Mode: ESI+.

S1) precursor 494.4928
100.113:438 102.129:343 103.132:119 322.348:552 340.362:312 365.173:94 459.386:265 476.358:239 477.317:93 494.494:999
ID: Low-mass fragments fit 100.113 C6H14N+. No formula scored well. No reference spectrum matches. Retention time: 223 s.

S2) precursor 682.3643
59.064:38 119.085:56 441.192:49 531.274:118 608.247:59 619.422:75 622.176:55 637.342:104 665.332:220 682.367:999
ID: Precursor loses CH3NO to 637.342. Low-mass fragments fit 119.085 C9H11+. No formula scored well. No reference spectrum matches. Retention time: 205 s.

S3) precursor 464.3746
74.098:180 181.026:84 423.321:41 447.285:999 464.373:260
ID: Best ion formula, uncertain: C28H50NO4+. This scan alone may not settle the call. Much of the strong signal is not assigned to this ion. Retention time: 220 s.

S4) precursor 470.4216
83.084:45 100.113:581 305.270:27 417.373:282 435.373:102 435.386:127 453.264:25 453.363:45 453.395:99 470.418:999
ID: The ion is C28H56NO4+. This scan alone may not settle the call. Retention time: 208 s.

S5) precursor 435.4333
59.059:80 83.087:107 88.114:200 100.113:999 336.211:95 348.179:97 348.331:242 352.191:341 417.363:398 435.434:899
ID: Best ion formula, uncertain: C28H55N2O+. This scan alone may not settle the call. Retention time: 227 s.

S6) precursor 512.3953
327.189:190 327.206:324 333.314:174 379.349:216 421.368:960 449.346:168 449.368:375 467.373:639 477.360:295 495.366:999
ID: Precursor loses H2O + NH3 to 477.360, CH3NO to 467.373. No formula scored well. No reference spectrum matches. Retention time: 228 s.

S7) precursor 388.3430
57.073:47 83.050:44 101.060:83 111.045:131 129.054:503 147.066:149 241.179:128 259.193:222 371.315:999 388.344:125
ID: [M+NH4]+ of C22H42O4, probably Di(2-ethylhexyl) adipate, CCCCC(CC)COC(=O)CCCCC(=O)OCC(CC)CCCC. Estimated probability 0.85. Retention time: 207 s.
Peak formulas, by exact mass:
- 388.344 C22H46NO4+ (precursor)
- 371.315 C22H43O4+ (NH3 lost)
- 147.066 C6H11O4+
- 129.054 C6H9O3+
- 111.045 C6H7O2+
- 101.060 C5H9O2+
- 83.050 C5H7O+
Chance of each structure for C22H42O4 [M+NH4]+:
- Di(2-ethylhexyl) adipate, CCCCC(CC)COC(=O)CCCCC(=O)OCC(CC)CCCC (0.85)
- Dioctyl adipate, CCCCCCCCOC(=O)CCCCC(=O)OCCCCCCCC (0.07)
- none of these (0.08)

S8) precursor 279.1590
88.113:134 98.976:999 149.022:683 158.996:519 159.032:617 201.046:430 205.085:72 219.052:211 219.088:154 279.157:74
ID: Reads as calcium adduct ion (CaC10H27N2O4+). Estimated probability 0.73. Retention time: 232 s.

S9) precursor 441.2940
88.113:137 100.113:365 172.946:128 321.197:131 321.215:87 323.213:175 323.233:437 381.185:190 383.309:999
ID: Low-mass fragments fit 100.113 C6H14N+, 88.113 C5H14N+. No formula scored well. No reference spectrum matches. Retention time: 207 s.

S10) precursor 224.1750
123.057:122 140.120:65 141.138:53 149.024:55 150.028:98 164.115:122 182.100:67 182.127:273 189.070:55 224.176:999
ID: Precursor loses C3H6 to 182.127. Low-mass fragments fit 141.138 C8H17N2+. No formula scored well. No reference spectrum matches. Retention time: 204 s.

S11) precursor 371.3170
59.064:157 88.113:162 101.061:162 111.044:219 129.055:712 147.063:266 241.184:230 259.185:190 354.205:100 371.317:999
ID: The ion is C22H43O4+. This scan alone may not settle the call. Retention time: 204 s.

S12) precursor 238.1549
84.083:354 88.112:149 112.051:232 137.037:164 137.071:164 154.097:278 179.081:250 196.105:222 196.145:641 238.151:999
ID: Precursor loses C2H2O to 196.145, C3H9N to 179.081. Low-mass fragments fit 154.097 C7H12N3O+, 137.071 C7H9N2O+, 88.112 C5H14N+. No formula scored well. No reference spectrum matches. Retention time: 206 s.

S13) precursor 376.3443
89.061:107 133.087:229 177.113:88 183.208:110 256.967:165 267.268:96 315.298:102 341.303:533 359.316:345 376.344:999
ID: Tentatively the lipid MG 18:0 (C21H42O4, [M+NH4]+). Estimated probability 0.63. Retention time: 209 s.
Peak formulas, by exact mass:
- 376.344 C21H46NO4+ (precursor)
- 359.316 C21H43O4+ (NH3 lost)
- 341.303 C21H41O3+ (H2O + NH3 lost)
- 267.268 C18H35O+ (C3H11NO3 lost)

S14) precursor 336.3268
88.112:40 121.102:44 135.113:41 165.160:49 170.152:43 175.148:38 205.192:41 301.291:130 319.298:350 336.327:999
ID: Best ion formula, uncertain: C22H42NO+. Estimated probability 0.80. Retention time: 227 s.
Peak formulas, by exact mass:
- 336.327 C22H42NO+ (precursor)
- 319.298 C22H39O+ (NH3 lost)
- 301.291 C22H37+ (H2O + NH3 lost)
- 175.148 C13H19+ (C9H23NO lost)
- 121.102 C9H13+
- 88.112 C5H14N+

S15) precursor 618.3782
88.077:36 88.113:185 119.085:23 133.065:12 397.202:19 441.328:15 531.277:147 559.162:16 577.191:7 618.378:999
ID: Low-mass fragments fit 119.085 C9H11+, 88.113 C5H14N+. Tentative formulas, best first: C38H52NO6+ 0.30. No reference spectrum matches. Retention time: 210 s.

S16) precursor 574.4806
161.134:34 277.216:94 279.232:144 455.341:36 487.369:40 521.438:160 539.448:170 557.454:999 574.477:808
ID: Precursor loses NH3 to 557.454. Tentative formulas, best first: C36H64NO4+ 0.71. Top candidate: [M+NH4]+ of C36H60O4. Under C36H64NO4+: assigned ions: 557.454 C36H61O4+, 539.448 C36H59O3+, 521.438 C36H57O2+, 279.232 C18H31O2+, 277.216 C18H29O2+. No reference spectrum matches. Retention time: 228 s.

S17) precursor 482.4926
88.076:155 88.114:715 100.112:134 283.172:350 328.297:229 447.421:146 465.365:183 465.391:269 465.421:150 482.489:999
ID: Low-mass fragments fit 100.112 C6H14N+, 88.076 C4H10NO+. No formula scored well. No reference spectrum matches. Retention time: 222 s.

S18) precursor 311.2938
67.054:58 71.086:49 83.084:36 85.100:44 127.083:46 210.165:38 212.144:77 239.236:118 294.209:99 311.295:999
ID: Low-mass fragments fit 71.086 C5H11+, 67.054 C5H7+. No formula scored well. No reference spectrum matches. Retention time: 233 s.

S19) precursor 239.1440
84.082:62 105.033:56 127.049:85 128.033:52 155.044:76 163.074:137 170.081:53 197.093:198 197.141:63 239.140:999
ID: No formula scored well. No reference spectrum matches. Retention time: 212 s.

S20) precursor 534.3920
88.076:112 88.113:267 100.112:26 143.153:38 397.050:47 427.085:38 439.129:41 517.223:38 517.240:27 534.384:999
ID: Low-mass fragments fit 100.112 C6H14N+, 88.113 C5H14N+, 88.076 C4H10NO+. No formula scored well. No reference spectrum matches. Retention time: 221 s.

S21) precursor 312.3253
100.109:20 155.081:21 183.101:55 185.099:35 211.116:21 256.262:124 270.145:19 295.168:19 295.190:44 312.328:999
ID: Best ion formula, uncertain: C20H42NO+. Retention time: 219 s.

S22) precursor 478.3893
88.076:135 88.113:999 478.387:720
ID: Best ion formula, uncertain: C29H52NO4+. Retention time: 228 s.

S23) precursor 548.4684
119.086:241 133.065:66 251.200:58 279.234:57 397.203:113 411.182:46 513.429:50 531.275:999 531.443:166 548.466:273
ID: Precursor loses NH3 to 531.443. Low-mass fragments fit 119.086 C9H11+. No formula scored well. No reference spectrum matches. Retention time: 210 s.

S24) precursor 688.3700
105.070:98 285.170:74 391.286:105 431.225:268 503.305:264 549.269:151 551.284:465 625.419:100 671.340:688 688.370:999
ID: Low-mass fragments fit 105.070 C8H9+. Tentative formulas, best first: C32H59NNaO11S+ 0.11. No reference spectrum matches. Retention time: 218 s.

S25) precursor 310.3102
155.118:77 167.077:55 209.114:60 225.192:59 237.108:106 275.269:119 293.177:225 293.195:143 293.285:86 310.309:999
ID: Best ion formula, uncertain: C20H40NO+. Retention time: 214 s.

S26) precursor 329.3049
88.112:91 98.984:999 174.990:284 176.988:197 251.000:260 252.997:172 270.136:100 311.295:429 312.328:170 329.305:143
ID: Likely formula C20H40O3 ([M+H]+, ion C20H41O3+). Retention time: 233 s.

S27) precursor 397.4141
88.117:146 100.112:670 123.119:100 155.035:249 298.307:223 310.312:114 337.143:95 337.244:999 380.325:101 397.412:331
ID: The ion is C25H53N2O+. This scan alone may not settle the call. Retention time: 220 s.

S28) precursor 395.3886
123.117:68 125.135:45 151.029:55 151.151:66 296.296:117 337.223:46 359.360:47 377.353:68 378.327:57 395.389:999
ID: Best ion formula, uncertain: C26H51O2+. Retention time: 222 s.

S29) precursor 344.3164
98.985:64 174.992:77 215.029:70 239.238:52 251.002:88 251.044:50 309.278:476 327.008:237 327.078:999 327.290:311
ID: Best ion formula, uncertain: C20H42NO3+. Much of the strong signal is not assigned to this ion. Retention time: 222 s.

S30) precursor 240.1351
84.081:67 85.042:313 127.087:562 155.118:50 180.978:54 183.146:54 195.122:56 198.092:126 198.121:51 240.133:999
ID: Low-mass fragments fit 127.087 C6H11N2O+, 84.081 C5H10N+. No formula scored well. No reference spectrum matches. Retention time: 206 s.

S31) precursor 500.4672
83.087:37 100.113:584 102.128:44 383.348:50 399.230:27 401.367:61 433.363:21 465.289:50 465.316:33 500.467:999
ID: Low-mass fragments fit 102.128 C6H16N+, 100.113 C6H14N+. Tentative formulas, best first: C30H62NO4+ 0.52. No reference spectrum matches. Retention time: 216 s.

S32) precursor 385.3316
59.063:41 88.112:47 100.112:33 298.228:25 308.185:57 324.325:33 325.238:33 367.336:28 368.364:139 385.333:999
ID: Low-mass fragments fit 100.112 C6H14N+, 88.112 C5H14N+. No formula scored well. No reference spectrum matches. Retention time: 207 s.

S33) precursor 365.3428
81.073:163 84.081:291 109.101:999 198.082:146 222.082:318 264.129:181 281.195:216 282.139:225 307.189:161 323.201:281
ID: Low-mass fragments fit 109.101 C8H13+, 84.081 C5H10N+. Often a marker: 84.081 (lysine or pipecolate immonium); isomers are possible. No formula scored well. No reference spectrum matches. Retention time: 217 s.

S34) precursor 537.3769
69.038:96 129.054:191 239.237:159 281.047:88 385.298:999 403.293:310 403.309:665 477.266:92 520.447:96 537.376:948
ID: No formula scored well. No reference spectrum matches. Retention time: 228 s.

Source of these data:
Sample origin: Homo sapiens
Study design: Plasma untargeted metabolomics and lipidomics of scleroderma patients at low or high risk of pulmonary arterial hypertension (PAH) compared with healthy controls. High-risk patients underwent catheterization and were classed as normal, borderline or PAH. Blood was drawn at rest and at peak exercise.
Run details: material: plasma; method: reversed-phase LC-MS, positive mode, QTOF; clinical group: scleroderma with PAH; treatment: peak exercise
Data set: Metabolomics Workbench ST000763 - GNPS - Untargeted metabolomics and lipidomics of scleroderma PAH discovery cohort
